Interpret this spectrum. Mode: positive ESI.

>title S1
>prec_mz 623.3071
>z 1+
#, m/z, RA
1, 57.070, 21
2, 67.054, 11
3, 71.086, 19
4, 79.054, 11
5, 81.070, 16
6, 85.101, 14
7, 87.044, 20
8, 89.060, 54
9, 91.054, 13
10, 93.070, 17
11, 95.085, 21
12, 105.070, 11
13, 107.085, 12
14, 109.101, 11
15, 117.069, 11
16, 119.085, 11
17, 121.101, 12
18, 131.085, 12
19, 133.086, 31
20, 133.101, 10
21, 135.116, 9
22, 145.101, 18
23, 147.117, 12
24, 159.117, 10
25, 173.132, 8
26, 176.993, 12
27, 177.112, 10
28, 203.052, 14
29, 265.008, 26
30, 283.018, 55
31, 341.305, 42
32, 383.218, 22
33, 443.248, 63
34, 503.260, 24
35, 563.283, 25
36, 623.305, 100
Low-mass fragments fit 173.132 C13H17+, 159.117 C12H15+, 147.117 C11H15+, 145.101 C11H13+, 135.116 C10H15+, 131.085 C10H11+, 121.101 C9H13+, 119.085 C9H11+, 117.069 C9H9+, 109.101 C8H13+, 107.085 C8H11+, 105.070 C8H9+, 95.085 C7H11+, 93.070 C7H9+, 91.054 C7H7+, 89.060 C4H9O2+, 87.044 C4H7O2+, 85.101 C6H13+, 81.070 C6H9+, 79.054 C6H7+, 71.086 C5H11+, 67.054 C5H7+, 57.070 C4H9+. Possible markers: 91.054 (benzyl or tropylium), 89.060 (polyethylene glycol unit). Eluted at 364 s.

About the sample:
Source: Homo sapiens
Acquired on: Q Exactive
Study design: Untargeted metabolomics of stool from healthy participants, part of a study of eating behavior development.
Material: stool
Extract: ethanol-water (9:1)
Clinical group: healthy
Method: C18 RP-UHPLC, Q Exactive, positive mode
Dataset: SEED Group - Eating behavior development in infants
Tags: Metabolomics
MassIVE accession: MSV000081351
